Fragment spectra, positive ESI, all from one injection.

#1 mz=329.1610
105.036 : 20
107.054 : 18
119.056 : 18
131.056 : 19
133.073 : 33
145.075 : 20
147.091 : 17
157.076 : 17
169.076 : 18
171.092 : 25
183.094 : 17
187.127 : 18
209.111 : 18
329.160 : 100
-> Fragments with one fitting formula: 171.092 C11H11N2+, 157.076 C10H9N2+. Elutes at 3.6 min.

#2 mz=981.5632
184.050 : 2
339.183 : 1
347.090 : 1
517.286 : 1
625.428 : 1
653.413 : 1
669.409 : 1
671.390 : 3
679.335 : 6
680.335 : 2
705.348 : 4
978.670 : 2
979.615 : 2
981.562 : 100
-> No annotation. Elutes at 8.2 min.

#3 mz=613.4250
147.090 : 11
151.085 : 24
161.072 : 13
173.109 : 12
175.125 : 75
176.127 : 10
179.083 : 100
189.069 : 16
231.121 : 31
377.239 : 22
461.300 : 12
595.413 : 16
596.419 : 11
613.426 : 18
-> Mass differences fit H2O to 595.413. Elutes at 8.2 min.

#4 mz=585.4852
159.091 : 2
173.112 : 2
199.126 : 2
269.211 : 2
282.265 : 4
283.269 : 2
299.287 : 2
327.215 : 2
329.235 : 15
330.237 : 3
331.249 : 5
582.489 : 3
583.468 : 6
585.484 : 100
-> Unassigned. Elutes at 11.2 min.

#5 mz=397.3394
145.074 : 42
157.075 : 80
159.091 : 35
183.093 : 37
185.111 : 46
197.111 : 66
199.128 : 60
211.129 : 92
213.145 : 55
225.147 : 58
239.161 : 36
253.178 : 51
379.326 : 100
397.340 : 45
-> Fragments with one fitting formula: 157.075 C10H9N2+. Elutes at 8.5 min.

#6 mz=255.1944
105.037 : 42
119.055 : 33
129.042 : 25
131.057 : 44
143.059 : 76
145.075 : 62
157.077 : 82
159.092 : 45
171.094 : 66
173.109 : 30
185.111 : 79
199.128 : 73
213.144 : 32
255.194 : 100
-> Not annotated. Elutes at 6.6 min.

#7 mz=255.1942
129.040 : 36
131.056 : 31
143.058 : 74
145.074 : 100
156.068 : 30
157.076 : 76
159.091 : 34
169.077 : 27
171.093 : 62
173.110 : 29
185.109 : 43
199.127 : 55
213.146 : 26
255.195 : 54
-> Mass differences fit C3H6 to 213.146. Elutes at 5.9 min.

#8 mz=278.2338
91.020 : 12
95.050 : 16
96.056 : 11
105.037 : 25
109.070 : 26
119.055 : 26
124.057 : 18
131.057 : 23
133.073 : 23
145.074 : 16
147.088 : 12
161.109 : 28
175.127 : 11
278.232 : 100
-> Unassigned. Elutes at 0.6 min.

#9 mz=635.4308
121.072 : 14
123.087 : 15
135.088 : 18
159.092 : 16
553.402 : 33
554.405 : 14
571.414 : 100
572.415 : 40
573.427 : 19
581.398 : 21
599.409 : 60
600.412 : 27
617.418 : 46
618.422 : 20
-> Mass differences fit H2O to 617.418, 2 H2O to 599.409, 3 H2O to 581.398, CH2O2 + H2O to 571.414. Elutes at 7.0 min.

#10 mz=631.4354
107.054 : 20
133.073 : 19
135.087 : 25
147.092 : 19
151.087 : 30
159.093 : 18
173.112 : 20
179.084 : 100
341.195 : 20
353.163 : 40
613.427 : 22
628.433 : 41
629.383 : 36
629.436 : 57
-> Fragments with one fitting formula: 151.087 C8H11N2O+. Elutes at 8.0 min.

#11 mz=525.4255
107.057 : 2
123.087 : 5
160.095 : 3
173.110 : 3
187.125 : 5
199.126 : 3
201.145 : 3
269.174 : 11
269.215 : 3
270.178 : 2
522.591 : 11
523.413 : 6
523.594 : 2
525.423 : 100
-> Not annotated. Elutes at 10.9 min.

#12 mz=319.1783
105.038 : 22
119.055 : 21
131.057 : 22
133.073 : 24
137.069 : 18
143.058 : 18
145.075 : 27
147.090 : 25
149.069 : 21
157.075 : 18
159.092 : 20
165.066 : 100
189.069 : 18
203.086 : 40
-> Not annotated. Elutes at 3.6 min.

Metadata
Organism: Sarcophyton glaucum
Acquired on: maXis
Study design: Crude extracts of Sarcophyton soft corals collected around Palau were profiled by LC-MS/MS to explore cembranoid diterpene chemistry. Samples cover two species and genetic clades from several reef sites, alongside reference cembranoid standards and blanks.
Strain: S. glaucum clade F
Method: C18 reverse phase, ESI positive, maXis
Setting: Wonder Channel
Material: soft coral crude extract
Extract: dichloromethane-methanol (1:1)
Latitude and longitude as deposited: 7.18 N, 134.36 E
Data set: Sarcophyton coral samples from Palau
Tags: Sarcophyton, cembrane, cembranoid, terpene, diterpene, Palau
